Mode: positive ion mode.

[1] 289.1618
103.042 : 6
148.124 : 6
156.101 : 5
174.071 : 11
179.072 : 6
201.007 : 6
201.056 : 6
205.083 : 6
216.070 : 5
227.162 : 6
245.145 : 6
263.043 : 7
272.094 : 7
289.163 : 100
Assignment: Ion formula probably C14H25O6+. This scan alone may not settle the call. RT = 150 s

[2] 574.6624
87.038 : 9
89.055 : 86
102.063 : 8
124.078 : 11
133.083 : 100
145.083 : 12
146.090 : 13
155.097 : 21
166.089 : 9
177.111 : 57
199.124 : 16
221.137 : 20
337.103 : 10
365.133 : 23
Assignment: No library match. No formula scored well. By mass alone: 146.090 C5H12N3O2+. RT = 185 s

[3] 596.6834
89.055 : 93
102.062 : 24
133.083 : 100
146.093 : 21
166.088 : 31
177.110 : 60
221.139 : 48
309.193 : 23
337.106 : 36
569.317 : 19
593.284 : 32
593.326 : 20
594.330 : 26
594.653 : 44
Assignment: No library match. No formula scored well. RT = 187 s

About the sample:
Organism: Homo sapiens
Acquired on: maXis
Clinical group: healthy
Material: skin
Project: DrugMetabolism
Keywords: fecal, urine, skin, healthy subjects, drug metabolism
